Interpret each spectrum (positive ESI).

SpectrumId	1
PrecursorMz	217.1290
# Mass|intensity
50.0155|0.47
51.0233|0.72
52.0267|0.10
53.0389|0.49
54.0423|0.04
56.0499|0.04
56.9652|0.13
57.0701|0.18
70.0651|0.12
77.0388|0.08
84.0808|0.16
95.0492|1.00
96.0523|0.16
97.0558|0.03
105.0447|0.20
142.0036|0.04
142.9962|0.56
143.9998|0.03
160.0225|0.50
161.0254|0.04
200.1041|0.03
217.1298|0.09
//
By mass alone: 84.0808 C5H10N+, 70.0651 C4H8N+. Commonly read as 84.0808 (lysine or pipecolate immonium), though other structures fit. No confident formula. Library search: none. Eluted at 99 s.

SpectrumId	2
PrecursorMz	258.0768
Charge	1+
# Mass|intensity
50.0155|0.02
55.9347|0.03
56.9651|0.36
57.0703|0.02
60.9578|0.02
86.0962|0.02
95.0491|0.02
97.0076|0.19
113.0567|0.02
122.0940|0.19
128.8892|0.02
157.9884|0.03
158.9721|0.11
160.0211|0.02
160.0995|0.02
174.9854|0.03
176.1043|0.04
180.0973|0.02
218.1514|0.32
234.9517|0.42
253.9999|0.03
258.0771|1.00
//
By mass alone: 95.0491 C6H7O+, 57.0703 C4H9+. No confident formula. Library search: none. Eluted at 302 s.

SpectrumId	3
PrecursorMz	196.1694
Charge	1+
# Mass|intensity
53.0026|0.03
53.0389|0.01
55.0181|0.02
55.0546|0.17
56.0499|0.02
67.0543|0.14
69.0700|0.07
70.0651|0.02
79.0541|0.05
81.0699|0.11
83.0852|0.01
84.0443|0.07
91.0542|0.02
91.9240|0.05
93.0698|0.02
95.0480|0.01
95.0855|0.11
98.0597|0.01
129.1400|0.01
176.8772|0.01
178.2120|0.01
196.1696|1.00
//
C12H22NO+; most likely C12H21NO as [M+H]+. No structure assigned. Estimated probability 0.73. Eluted at 354 s.
Structure candidates for C12H21NO [M+H]+, most likely first: 5-[(E)-oct-1-enyl]pyrrolidin-2-one, CCCCCCC=CC1CCC(=O)N1 0.16; other 0.84
Annotated peaks: m/z 196.1696 C12H22NO+ precursor; m/z 98.0597 C5H8NO+ loss of C7H14; m/z 95.0855 C7H11+; m/z 93.0698 C7H9+; m/z 91.0542 C7H7+; m/z 84.0443 C4H6NO+; m/z 83.0852 C6H11+; m/z 81.0699 C6H9+; m/z 79.0541 C6H7+; m/z 70.0651 C4H8N+; m/z 69.0700 C5H9+; m/z 67.0543 C5H7+; m/z 56.0499 C3H6N+; m/z 55.0546 C4H7+; m/z 55.0181 C3H3O+; m/z 53.0389 C4H5+; m/z 53.0026 C3HO+

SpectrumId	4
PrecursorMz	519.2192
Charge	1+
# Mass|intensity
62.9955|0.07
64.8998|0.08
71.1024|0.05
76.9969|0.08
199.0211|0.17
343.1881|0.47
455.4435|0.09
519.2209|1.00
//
Best ion formula, uncertain: C25H36NaO10+. Estimated probability 0.87. Eluted at 433 s.
Annotated peaks: m/z 519.2209 C25H36NaO10+ precursor; m/z 343.1881 C19H28NaO4+; m/z 199.0211 C6H8NaO6+

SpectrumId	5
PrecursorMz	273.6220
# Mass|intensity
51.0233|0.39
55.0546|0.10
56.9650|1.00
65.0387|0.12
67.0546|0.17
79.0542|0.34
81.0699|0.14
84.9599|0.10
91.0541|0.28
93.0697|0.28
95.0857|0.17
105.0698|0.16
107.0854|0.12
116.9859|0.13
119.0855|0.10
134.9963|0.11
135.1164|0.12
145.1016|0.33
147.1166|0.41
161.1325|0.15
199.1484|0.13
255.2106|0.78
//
By mass alone: 67.0546 C5H7+, 65.0387 C5H5+, 55.0546 C4H7+, 51.0233 C4H3+. No confident formula. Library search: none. Eluted at 548 s.

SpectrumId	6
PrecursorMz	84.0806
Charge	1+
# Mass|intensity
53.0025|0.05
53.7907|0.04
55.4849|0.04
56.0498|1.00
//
Best ion formula, uncertain: C5H10N+. Estimated probability 0.72. Eluted at 886 s.
Annotated peaks: m/z 56.0498 C3H6N+ loss of C2H4

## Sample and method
Source: Homo sapiens
Mass spectrometer: Q Exactive
Study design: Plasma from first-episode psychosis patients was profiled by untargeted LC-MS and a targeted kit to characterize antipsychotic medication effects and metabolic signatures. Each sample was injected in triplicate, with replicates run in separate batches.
Clinical group: first episode psychosis
Material: plasma
Study: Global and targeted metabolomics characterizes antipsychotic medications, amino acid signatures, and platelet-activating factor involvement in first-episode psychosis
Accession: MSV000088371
